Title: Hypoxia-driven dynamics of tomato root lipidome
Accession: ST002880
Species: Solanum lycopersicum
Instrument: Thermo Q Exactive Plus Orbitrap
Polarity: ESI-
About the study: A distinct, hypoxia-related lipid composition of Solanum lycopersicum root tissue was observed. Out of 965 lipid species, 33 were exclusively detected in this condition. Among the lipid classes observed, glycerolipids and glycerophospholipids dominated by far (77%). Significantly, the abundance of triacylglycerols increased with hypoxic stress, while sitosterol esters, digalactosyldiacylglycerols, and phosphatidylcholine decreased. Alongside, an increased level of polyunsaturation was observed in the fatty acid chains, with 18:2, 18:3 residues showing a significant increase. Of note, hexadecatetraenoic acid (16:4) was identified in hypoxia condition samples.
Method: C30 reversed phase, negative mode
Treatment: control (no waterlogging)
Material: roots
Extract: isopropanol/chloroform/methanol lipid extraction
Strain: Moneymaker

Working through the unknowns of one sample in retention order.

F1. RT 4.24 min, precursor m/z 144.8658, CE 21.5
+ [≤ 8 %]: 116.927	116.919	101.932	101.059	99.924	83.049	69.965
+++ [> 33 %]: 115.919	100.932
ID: Likely inorganic or metal-containing ion. The spectrum may be mixed.

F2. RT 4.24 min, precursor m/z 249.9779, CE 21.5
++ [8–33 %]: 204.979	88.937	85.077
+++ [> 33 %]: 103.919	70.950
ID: Likely inorganic or metal-containing ion. The spectrum may be mixed.

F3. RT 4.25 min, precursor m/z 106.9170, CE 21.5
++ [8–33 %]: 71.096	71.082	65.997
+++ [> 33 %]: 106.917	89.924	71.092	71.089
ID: Likely inorganic or metal-containing ion. This scan alone may not settle the call.

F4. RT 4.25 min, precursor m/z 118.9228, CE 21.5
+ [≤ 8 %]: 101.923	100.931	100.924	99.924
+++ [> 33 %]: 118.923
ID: Likely inorganic or metal-containing ion.

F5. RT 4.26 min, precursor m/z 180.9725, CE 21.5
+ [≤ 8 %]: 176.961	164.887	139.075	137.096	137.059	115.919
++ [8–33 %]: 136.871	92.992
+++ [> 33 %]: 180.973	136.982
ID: Likely inorganic or metal-containing ion.

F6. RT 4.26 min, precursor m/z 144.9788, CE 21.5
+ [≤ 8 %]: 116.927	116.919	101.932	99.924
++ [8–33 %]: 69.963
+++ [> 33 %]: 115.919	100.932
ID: Likely inorganic or metal-containing ion. The spectrum may be mixed.

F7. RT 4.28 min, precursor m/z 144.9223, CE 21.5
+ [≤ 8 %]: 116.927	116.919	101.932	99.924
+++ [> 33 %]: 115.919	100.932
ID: Likely inorganic or metal-containing ion.

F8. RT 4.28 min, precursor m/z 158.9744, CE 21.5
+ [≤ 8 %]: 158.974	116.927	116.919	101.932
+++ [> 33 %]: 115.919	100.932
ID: Likely inorganic or metal-containing ion.
